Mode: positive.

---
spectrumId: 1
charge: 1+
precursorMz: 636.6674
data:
  97.102: 4
  268.301: 100  # C18H38N+
  286.312: 19  # C18H40NO+
  368.391: 28  # C24H50NO+
  618.658: 53  # C42H84NO+
Annotation: [M+H]+ of C42H85NO2; a weak lead is N-[(2S,3R)-3-hydroxyoctadecan-2-yl]tetracosanamide, CCCCCCCCCCCCCCCCCCCCCCCC(=O)NC(C)C(O)CCCCCCCCCCCCCCC or something close to it. Retention 26.1 min.
Possible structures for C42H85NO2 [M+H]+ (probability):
0.53 N-[(2S,3R)-3-hydroxyoctadecan-2-yl]tetracosanamide, CCCCCCCCCCCCCCCCCCCCCCCC(=O)NC(C)C(O)CCCCCCCCCCCCCCC
0.05 N-(1-hydroxyoctadecan-2-yl)tetracosanamide, CCCCCCCCCCCCCCCCCCCCCCCC(=O)NC(CO)CCCCCCCCCCCCCCCC
0.42 none of these

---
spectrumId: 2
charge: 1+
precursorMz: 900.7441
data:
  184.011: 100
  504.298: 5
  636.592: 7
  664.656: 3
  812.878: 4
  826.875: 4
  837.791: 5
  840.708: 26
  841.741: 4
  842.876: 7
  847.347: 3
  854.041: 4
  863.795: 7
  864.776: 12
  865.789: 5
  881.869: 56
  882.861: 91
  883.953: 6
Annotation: The ion is C52H103NO8P+. This scan alone may not settle the call. Much of the strong signal is not assigned to this ion. Retention 26.1 min.

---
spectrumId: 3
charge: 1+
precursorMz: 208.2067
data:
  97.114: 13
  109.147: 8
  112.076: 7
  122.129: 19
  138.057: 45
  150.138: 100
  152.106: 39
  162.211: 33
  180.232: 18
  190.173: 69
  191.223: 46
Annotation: Best ion formula, uncertain: C14H26N+. Much of the strong signal is not assigned to this ion. Retention 26.1 min.

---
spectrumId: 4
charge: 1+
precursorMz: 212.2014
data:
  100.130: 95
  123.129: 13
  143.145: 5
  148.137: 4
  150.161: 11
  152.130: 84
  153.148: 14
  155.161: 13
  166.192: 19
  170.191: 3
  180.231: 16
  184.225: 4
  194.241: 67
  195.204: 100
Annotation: Best ion formula, uncertain: C13H26NO+. This scan alone may not settle the call. Much of the strong signal is not assigned to this ion. Retention 26.2 min.

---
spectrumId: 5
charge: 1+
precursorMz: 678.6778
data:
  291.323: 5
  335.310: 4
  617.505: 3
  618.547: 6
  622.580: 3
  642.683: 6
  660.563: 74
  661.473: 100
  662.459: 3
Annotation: Best ion formula, uncertain: C44H88NO3+. This scan alone may not settle the call. Much of the strong signal is not assigned to this ion. Retention 26.2 min.

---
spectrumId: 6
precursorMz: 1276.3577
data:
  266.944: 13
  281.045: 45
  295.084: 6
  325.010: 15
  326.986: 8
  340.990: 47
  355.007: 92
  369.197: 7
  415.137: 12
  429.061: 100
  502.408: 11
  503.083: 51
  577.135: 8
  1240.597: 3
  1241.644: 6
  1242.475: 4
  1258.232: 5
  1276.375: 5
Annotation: Reads as siloxane background ion. This scan alone may not settle the call. Retention 26.2 min.

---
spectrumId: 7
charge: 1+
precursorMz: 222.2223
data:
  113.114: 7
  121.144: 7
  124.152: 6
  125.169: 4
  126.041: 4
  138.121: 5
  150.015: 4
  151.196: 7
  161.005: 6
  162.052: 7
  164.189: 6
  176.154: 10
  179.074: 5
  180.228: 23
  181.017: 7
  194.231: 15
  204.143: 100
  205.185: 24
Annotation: Best ion formula, uncertain: C15H28N+. This ion alone may not settle the call. Much of the strong signal is not assigned to this ion. Retention 26.3 min.

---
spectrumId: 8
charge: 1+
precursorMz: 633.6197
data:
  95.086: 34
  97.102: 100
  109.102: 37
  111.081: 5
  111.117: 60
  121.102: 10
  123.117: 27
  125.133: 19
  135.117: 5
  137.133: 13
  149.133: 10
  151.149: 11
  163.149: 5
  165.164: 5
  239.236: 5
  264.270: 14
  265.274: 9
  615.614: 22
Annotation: Formula candidates: C42H81O3+, score 0.78. Top candidate: [M+H]+ of C42H80O3. Under C42H81O3+: peaks explained: 165.164 C12H21+, 163.149 C12H19+, 151.149 C11H19+, 149.133 C11H17+, 137.133 C10H17+, 135.117 C10H15+, 125.133 C9H17+, 123.117 C9H15+, 121.102 C9H13+, 111.117 C8H15+, 111.081 C7H11O+, 109.102 C8H13+, 97.102 C7H13+, 95.086 C7H11+. Retention 26.3 min.

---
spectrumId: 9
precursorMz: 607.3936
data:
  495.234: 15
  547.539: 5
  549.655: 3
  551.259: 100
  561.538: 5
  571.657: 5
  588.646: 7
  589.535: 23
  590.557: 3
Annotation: Best ion formula, uncertain: C38H56O4P+. This scan alone may not settle the call. Much of the strong signal is not assigned to this ion. Retention 26.4 min.

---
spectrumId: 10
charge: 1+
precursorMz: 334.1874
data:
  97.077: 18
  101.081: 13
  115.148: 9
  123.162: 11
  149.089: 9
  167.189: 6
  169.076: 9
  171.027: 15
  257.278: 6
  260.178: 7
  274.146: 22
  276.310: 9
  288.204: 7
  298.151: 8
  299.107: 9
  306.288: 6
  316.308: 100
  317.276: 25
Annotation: Low-mass fragments fit 115.148 C8H19+, 97.077 C5H9N2+. Retention 26.4 min.

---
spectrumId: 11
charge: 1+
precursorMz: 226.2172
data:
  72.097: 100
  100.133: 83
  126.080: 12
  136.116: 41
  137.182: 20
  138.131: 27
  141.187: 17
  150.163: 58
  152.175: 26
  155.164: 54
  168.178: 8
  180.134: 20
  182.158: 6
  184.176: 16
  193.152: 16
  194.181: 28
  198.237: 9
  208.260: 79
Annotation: Best ion formula, uncertain: C14H28NO+. This scan alone may not settle the call. Much of the strong signal is not assigned to this ion. Retention 26.4 min.

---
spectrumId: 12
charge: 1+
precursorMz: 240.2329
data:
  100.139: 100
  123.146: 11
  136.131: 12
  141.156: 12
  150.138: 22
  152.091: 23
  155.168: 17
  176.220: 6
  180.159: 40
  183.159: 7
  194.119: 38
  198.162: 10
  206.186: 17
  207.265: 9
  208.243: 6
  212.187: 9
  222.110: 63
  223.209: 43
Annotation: Best ion formula, uncertain: C15H30NO+. Much of the strong signal is not assigned to this ion. Retention 26.4 min.

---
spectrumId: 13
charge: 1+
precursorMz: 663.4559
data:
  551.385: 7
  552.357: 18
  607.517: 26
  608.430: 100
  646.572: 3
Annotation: The ion is C42H64O4P+. This scan alone may not settle the call. Retention 26.5 min.

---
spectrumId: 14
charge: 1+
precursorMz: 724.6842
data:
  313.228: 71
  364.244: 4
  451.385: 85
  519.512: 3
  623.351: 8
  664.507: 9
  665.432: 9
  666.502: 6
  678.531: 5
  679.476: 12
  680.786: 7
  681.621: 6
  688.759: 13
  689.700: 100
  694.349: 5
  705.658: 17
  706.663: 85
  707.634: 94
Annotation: Best ion formula, uncertain: C45H90NO5+. Much of the strong signal is not assigned to this ion. Retention 26.6 min.

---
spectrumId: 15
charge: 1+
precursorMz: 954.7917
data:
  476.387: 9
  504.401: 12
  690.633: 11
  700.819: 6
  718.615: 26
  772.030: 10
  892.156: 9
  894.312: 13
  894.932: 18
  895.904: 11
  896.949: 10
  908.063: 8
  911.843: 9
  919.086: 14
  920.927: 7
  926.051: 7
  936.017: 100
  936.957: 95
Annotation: Best ion formula, uncertain: C56H109NO8P+. This ion alone may not settle the call. Much of the strong signal is not assigned to this ion. Retention 26.6 min.

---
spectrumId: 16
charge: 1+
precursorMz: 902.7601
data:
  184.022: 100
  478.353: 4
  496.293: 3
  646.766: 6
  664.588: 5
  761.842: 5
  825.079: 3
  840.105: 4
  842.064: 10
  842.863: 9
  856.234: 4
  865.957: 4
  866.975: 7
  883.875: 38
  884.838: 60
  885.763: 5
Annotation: Best ion formula, uncertain: C52H105NO8P+. This scan alone may not settle the call. Retention 26.6 min.

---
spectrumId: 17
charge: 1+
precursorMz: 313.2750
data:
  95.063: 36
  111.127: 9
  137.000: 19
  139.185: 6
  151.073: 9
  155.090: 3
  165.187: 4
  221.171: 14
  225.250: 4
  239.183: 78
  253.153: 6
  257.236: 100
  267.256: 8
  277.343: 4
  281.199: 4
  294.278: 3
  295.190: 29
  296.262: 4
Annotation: The ion is C19H37O3+. This scan alone may not settle the call. Much of the strong signal is not assigned to this ion. Retention 26.6 min.

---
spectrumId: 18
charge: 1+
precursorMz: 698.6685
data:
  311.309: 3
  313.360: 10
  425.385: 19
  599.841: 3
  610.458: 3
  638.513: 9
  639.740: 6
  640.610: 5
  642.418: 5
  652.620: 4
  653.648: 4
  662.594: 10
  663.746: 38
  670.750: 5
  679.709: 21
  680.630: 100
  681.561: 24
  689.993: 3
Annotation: Best ion formula, uncertain: C43H88NO5+. This scan alone may not settle the call. Retention 26.6 min.

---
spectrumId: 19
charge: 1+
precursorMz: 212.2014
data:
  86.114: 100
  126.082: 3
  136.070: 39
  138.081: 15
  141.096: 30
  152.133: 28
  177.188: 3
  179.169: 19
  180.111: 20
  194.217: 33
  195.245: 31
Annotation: Best ion formula, uncertain: C13H26NO+. Much of the strong signal is not assigned to this ion. Retention 26.7 min.

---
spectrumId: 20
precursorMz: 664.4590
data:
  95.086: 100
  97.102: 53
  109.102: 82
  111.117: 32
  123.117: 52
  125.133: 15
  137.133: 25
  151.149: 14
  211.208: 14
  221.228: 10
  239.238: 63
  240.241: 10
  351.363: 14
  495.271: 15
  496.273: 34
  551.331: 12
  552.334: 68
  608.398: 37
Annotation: [M+H]+ of C42H63O4P; best candidate, uncertain: Tris(2,4-di-tert-butylphenyl)phosphate, CC(C)(C)c1ccc(OP(=O)(Oc2ccc(C(C)(C)C)cc2C(C)(C)C)Oc2ccc(C(C)(C)C)cc2C(C)(C)C)c(C(C)(C)C)c1. What was isolated is the M+1 isotope of that ion. Retention 26.7 min.

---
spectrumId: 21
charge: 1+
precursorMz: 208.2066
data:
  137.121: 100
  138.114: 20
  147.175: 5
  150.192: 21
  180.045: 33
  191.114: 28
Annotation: The ion is C14H26N+. Much of the strong signal is not assigned to this ion. Retention 26.8 min.

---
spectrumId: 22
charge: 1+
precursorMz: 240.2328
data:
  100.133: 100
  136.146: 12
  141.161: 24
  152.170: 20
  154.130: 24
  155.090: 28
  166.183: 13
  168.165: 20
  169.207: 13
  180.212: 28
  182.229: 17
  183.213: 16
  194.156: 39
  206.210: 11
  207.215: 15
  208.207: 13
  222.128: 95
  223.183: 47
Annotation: Best ion formula, uncertain: C15H30NO+. This scan alone may not settle the call. Much of the strong signal is not assigned to this ion. Retention 26.8 min.

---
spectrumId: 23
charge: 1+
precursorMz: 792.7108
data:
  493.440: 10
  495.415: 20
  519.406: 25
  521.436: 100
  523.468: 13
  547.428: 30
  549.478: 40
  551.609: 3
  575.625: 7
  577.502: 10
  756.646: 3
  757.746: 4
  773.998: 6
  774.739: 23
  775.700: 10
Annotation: Best ion formula, uncertain: C49H94NO6+. Much of the strong signal is not assigned to this ion. Retention 26.9 min.

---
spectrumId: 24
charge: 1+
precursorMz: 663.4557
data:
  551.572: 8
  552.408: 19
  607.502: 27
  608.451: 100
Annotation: The ion is C42H64O4P+. This scan alone may not settle the call. Much of the strong signal is not assigned to this ion. Retention 27.1 min.

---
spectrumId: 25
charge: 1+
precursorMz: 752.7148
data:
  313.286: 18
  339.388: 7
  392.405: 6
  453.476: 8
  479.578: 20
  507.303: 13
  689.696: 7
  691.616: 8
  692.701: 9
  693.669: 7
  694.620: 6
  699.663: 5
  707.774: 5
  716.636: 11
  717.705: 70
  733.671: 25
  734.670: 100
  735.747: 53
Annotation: Best ion formula, uncertain: C47H94NO5+. Retention 27.2 min.

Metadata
Sample origin: Homo sapiens
Acquired on: LTQ Orbitrap Velos
Treatment: mock infection
Material: cells
Strain: HEK293T-ACE2
Time: 24 h
Study: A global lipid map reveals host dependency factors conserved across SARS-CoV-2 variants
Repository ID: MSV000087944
